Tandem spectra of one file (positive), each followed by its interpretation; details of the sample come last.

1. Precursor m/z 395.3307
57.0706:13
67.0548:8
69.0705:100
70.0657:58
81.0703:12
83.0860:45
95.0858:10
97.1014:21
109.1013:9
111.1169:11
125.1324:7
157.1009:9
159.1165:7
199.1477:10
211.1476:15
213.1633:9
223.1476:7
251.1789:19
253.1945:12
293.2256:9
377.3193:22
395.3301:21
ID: Fragments with one fitting formula: 111.1169 C8H15+, 97.1014 C7H13+, 95.0858 C7H11+. RT 60.8 min.

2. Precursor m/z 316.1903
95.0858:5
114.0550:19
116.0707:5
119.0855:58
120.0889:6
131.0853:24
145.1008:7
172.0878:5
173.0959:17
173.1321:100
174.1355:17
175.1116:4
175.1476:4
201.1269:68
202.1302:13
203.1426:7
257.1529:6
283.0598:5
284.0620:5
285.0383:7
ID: Fragments with one fitting formula: 173.1321 C13H17+, 131.0853 C10H11+, 119.0855 C9H11+. RT 60.9 min.

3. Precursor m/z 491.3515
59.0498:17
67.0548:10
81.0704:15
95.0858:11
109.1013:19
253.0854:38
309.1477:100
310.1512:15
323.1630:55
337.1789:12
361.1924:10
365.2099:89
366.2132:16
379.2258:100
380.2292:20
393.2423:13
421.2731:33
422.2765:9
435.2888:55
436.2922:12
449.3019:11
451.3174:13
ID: Fragments with one fitting formula: 109.1013 C8H13+, 95.0858 C7H11+. RT 60.9 min.

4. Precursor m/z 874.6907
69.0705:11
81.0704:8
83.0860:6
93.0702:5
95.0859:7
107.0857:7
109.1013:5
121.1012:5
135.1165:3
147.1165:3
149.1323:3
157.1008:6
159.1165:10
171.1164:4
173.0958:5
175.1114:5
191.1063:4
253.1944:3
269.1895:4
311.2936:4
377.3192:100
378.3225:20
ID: Fragments with one fitting formula: 159.1165 C12H15+, 107.0857 C8H11+, 95.0859 C7H11+. RT 60.9 min.

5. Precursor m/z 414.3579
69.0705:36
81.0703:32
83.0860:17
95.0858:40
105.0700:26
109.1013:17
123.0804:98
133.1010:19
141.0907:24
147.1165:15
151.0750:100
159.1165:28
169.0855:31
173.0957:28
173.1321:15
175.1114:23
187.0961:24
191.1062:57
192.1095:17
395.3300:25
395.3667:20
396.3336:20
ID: Fragments with one fitting formula: 151.0750 C9H11O2+, 123.0804 C8H11O+, 95.0858 C7H11+. RT 60.9 min.

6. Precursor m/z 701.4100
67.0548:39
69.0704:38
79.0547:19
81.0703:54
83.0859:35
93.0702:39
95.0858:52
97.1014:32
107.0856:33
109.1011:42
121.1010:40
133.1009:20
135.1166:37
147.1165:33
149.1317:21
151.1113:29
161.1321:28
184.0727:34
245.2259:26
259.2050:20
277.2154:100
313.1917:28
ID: Fragments with one fitting formula: 109.1011 C8H13+, 95.0858 C7H11+, 93.0702 C7H9+. RT 60.9 min.

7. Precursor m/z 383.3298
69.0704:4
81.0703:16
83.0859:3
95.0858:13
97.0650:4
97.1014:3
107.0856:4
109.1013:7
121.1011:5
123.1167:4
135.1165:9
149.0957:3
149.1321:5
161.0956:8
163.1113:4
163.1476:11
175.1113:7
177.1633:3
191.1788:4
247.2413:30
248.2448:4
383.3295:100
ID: Fragments with one fitting formula: 163.1476 C12H19+, 135.1165 C10H15+, 95.0858 C7H11+. RT 60.9 min.

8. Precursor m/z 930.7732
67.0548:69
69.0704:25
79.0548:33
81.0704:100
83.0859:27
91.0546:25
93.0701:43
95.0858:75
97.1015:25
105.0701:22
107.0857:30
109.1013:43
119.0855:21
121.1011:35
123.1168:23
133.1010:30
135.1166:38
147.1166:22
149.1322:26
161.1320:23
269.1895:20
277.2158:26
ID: Fragments with one fitting formula: 109.1013 C8H13+, 95.0858 C7H11+, 93.0701 C7H9+. RT 60.9 min.

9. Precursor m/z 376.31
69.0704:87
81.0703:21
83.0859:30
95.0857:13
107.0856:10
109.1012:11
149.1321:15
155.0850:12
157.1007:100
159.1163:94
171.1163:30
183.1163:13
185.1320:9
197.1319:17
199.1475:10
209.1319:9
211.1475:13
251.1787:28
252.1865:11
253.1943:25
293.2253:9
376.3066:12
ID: Fragments with one fitting formula: 171.1163 C13H15+, 159.1163 C12H15+, 157.1007 C12H13+. RT 60.9 min.

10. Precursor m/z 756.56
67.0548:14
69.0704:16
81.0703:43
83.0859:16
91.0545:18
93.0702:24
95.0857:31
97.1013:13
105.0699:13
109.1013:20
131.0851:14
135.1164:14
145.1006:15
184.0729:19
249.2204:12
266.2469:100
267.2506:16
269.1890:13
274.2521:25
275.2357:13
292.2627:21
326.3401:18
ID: Fragments with one fitting formula: 109.1013 C8H13+, 95.0857 C7H11+, 93.0702 C7H9+. RT 60.9 min.

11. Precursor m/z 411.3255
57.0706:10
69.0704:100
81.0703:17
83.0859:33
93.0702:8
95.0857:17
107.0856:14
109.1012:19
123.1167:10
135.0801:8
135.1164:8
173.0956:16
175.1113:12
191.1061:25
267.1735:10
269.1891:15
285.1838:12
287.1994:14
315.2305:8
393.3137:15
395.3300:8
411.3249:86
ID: Fragments with one fitting formula: 109.1012 C8H13+, 107.0856 C8H11+, 95.0857 C7H11+. RT 60.9 min.

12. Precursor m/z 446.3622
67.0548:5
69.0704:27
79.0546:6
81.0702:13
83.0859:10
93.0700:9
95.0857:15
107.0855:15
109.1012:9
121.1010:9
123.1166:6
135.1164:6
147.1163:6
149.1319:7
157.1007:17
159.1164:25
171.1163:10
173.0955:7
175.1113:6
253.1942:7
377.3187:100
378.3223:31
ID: Fragments with one fitting formula: 159.1164 C12H15+, 157.1007 C12H13+, 95.0857 C7H11+. RT 60.9 min.

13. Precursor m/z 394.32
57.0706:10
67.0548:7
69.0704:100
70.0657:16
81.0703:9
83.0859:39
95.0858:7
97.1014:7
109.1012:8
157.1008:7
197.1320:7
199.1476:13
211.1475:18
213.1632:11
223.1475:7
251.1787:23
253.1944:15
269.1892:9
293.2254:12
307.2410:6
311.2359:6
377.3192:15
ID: Fragments with one fitting formula: 109.1012 C8H13+, 97.1014 C7H13+, 95.0858 C7H11+. RT 60.9 min.

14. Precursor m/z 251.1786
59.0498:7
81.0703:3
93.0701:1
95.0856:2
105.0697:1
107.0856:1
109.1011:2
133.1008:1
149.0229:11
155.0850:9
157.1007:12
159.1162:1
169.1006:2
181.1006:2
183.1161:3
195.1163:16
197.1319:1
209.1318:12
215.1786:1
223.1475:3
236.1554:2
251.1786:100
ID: Fragments with one fitting formula: 169.1006 C13H13+, 157.1007 C12H13+, 155.0850 C12H11+. RT 60.9 min.

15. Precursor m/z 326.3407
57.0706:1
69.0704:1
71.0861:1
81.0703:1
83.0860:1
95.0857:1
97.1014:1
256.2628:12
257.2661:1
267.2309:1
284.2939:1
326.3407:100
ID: Fragments with one fitting formula: 97.1014 C7H13+, 95.0857 C7H11+. RT 60.9 min.

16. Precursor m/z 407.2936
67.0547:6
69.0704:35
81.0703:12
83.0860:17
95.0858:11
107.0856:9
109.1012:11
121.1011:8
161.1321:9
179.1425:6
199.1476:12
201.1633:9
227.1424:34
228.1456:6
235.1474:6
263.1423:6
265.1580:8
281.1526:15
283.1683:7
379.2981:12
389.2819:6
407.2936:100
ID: Fragments with one fitting formula: 161.1321 C12H17+, 109.1012 C8H13+, 95.0858 C7H11+. RT 61.0 min.

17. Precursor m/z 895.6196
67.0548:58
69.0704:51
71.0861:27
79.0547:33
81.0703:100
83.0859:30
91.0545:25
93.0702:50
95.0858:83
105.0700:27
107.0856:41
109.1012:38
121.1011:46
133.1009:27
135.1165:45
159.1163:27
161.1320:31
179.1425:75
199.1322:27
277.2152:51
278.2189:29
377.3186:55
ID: Fragments with one fitting formula: 135.1165 C10H15+, 95.0858 C7H11+, 93.0702 C7H9+. RT 61.0 min.

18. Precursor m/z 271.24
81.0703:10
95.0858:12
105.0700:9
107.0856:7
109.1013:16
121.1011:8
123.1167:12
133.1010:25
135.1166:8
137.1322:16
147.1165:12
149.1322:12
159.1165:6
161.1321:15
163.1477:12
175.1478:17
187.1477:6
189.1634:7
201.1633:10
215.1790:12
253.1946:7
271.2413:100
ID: Fragments with one fitting formula: 137.1322 C10H17+, 133.1010 C10H13+, 109.1013 C8H13+. RT 61.0 min.

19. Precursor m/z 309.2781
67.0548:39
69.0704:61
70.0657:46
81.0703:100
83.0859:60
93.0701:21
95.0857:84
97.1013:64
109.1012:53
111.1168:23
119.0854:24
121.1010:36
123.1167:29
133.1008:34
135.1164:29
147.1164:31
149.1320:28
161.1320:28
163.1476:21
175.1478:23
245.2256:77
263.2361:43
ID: Fragments with one fitting formula: 97.1013 C7H13+, 95.0857 C7H11+, 83.0859 C6H11+. RT 61.0 min.

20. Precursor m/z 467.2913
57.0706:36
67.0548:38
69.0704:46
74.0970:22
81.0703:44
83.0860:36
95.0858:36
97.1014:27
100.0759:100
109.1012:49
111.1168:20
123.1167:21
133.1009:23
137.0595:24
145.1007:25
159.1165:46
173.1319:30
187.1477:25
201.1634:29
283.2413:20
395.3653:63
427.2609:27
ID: Fragments with one fitting formula: 159.1165 C12H15+, 109.1012 C8H13+, 100.0759 C5H10NO+. RT 61.0 min.

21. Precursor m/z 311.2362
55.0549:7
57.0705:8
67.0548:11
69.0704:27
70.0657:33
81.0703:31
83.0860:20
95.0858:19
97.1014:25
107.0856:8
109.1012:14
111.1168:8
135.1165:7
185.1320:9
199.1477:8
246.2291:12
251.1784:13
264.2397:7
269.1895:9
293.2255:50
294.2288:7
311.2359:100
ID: Fragments with one fitting formula: 109.1012 C8H13+, 97.1014 C7H13+, 95.0858 C7H11+. RT 61.0 min.

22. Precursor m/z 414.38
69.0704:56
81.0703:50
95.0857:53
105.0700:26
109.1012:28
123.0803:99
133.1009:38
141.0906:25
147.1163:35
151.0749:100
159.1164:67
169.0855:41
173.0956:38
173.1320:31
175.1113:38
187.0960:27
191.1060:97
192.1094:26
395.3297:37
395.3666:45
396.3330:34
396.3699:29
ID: Fragments with one fitting formula: 159.1164 C12H15+, 123.0803 C8H11O+, 95.0857 C7H11+. RT 61.0 min.

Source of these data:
Species: Aspergillus wentii
MS platform: Q Exactive
Title: FAC-MS A terreus
Keywords: FAC-MS
Repository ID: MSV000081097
